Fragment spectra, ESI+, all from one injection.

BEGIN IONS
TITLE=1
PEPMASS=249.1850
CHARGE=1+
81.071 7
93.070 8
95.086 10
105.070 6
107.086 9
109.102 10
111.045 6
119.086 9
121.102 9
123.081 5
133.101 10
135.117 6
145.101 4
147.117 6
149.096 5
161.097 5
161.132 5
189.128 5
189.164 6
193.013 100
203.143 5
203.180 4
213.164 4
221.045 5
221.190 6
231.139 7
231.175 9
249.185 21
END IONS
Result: Ion formula C16H25O2+; adduct and structure open. Much of the strong signal is not assigned to this ion. Retention time: 9.5 min.

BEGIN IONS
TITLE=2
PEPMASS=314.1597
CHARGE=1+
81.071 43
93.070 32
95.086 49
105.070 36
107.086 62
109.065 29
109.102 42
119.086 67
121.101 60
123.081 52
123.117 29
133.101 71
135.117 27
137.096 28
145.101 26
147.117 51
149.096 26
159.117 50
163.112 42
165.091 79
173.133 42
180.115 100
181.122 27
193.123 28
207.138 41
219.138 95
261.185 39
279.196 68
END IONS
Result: Likely formula C15H20O6 ([M+NH4]+, ion C15H24NO6+). Retention time: 9.2 min.
Fragment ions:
81.071 C6H9+
93.070 C7H9+
95.086 C7H11+
105.070 C8H9+
107.086 C8H11+
109.065 C7H9O+
109.102 C8H13+
119.086 C9H11+ loss of C6H13NO6
123.117 C9H15+ loss of C6H9NO6
135.117 C10H15+ loss of C5H9NO6
145.101 C11H13+ loss of C4H11NO6
147.117 C11H15+ loss of C4H9NO6
149.096 C10H13O+ loss of C5H11NO5
159.117 C12H15+ loss of C3H9NO6
163.112 C11H15O+ loss of C4H9NO5
165.091 C10H13O2+ loss of C5H11NO4
173.133 C13H17+ loss of C2H7NO6
180.115 C11H16O2+•
181.122 C11H17O2+ loss of C4H7NO4
193.123 C12H17O2+ loss of C3H7NO4
207.138 C13H19O2+ loss of C2H5NO4
219.138 C14H19O2+ loss of CH5NO4

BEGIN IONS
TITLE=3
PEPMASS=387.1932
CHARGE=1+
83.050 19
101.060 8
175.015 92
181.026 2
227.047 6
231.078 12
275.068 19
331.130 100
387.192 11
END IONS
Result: Ion formula C21H32KO4+; adduct and structure open. Another ion of the same compound would help confirm this. Retention time: 9.5 min.
Fragment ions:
83.050 C5H7O+
101.060 C5H9O2+
175.015 C8H8KO2+
227.047 C12H12KO2+ loss of C9H20O2
231.078 C12H16KO2+ loss of C9H16O2
387.192 precursor

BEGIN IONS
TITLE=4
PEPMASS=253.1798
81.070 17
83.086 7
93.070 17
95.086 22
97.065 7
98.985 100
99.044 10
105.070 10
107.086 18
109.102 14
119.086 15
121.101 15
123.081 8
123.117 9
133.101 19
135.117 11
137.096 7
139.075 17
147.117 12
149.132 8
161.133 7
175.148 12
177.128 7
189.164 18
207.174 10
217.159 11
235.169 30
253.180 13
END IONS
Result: Ion formula C15H25O3+; adduct and structure open. Retention time: 9.3 min.
Fragment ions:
81.070 C6H9+ loss of C9H16O3
83.086 C6H11+ loss of C9H14O3
93.070 C7H9+ loss of C8H16O3
95.086 C7H11+ loss of C8H14O3
97.065 C6H9O+ loss of C9H16O2
99.044 C5H7O2+ loss of C10H18O
105.070 C8H9+ loss of C7H16O3
107.086 C8H11+ loss of C7H14O3
109.102 C8H13+ loss of C7H12O3
119.086 C9H11+ loss of C6H14O3
123.117 C9H15+ loss of C6H10O3
135.117 C10H15+ loss of C5H10O3
139.075 C8H11O2+ loss of C7H14O
147.117 C11H15+ loss of C4H10O3
149.132 C11H17+ loss of C4H8O3
161.133 C12H17+ loss of C3H8O3
175.148 C13H19+ loss of C2H6O3
177.128 C12H17O+ loss of C3H8O2
189.164 C14H21+ loss of CH2O2 + H2O
207.174 C14H23O+ loss of CH2O2
217.159 C15H21O+ loss of 2 H2O
235.169 C15H23O2+ loss of H2O
253.180 precursor

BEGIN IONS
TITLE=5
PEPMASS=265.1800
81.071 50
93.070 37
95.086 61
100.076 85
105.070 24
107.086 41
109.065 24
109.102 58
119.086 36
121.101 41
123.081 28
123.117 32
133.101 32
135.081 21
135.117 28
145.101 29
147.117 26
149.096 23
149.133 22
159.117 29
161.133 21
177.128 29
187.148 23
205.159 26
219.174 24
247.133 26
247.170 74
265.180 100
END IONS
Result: Ion formula C16H25O3+; adduct and structure open. Retention time: 9.5 min.
Fragment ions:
81.071 C6H9+ loss of C10H16O3
93.070 C7H9+ loss of C9H16O3
95.086 C7H11+ loss of C9H14O3
105.070 C8H9+ loss of C8H16O3
107.086 C8H11+ loss of C8H14O3
109.065 C7H9O+ loss of C9H16O2
109.102 C8H13+ loss of C8H12O3
119.086 C9H11+ loss of C7H14O3
123.117 C9H15+ loss of C7H10O3
135.117 C10H15+ loss of C6H10O3
145.101 C11H13+ loss of C5H12O3
147.117 C11H15+ loss of C5H10O3
149.096 C10H13O+ loss of C6H12O2
149.133 C11H17+ loss of C5H8O3
159.117 C12H15+ loss of C4H10O3
161.133 C12H17+ loss of C4H8O3
177.128 C12H17O+ loss of C4H8O2
187.148 C14H19+ loss of C2H6O3
205.159 C14H21O+ loss of C2H4O2
219.174 C15H23O+ loss of CH2O2
247.170 C16H23O2+ loss of H2O
265.180 precursor

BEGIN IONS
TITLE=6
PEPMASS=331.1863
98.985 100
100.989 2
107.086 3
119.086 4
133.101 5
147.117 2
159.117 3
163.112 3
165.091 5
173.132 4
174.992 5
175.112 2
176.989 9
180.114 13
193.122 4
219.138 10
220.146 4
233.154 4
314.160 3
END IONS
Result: Best ion formula, uncertain: C15H27N2O6+. Another ion of the same compound would help confirm this. Much of the strong signal is not assigned to this ion. Retention time: 9.2 min.

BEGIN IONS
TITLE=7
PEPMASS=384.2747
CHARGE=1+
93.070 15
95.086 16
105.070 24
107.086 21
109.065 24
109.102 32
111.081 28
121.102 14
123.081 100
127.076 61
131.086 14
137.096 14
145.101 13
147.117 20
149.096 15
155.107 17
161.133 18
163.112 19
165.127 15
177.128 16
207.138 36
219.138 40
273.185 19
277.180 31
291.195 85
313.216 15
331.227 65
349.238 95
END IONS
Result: Likely formula C21H34O5 ([M+NH4]+, ion C21H38NO5+). Retention time: 9.5 min.
Fragment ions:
93.070 C7H9+
95.086 C7H11+
105.070 C8H9+
107.086 C8H11+
109.065 C7H9O+
109.102 C8H13+
111.081 C7H11O+
127.076 C7H11O2+
131.086 C10H11+
145.101 C11H13+
147.117 C11H15+
149.096 C10H13O+
155.107 C9H15O2+
161.133 C12H17+
163.112 C11H15O+
165.127 C11H17O+
177.128 C12H17O+
207.138 C13H19O2+ loss of C8H19NO3
273.185 C18H25O2+ loss of C3H13NO3
291.195 C18H27O3+ loss of C3H11NO2
313.216 C21H29O2+ loss of H9NO3
331.227 C21H31O3+ loss of 2 H2O + NH3
349.238 C21H33O4+ loss of H2O + NH3

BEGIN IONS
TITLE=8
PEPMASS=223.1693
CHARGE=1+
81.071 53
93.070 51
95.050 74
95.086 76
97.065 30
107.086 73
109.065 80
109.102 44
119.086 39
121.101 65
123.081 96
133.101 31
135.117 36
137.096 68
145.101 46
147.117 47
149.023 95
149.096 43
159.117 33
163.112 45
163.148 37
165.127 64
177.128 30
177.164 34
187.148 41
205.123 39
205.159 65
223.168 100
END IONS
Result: Losses from the precursor: H2O to 205.159, 2 H2O to 187.148, CH2O2 to 177.164, C2H4O2 to 163.148. By mass alone: 165.127 C11H17O+, 163.148 C12H19+, 163.112 C11H15O+, 149.096 C10H13O+, 147.117 C11H15+, 135.117 C10H15+, 119.086 C9H11+, 109.102 C8H13+, 109.065 C7H9O+, 107.086 C8H11+, 97.065 C6H9O+, 95.086 C7H11+, 95.050 C6H7O+, 93.070 C7H9+, 81.071 C6H9+. Retention time: 9.2 min.

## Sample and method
Source given for the study: Lingulodinium
Mass spectrometer: Q Exactive
Preparation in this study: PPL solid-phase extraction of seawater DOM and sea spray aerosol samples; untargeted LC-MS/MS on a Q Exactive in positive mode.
Material: sea spray aerosol (PPL extracted)
Method: positive mode
Setting: coastal pier, red tide bloom
Study: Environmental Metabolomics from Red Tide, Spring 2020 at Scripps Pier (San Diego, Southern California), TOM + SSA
Keywords: DOM, TOM, Environmental Metabolomics, Sea Spray Aerosols, Red Tide, Dinoflagelate
Repository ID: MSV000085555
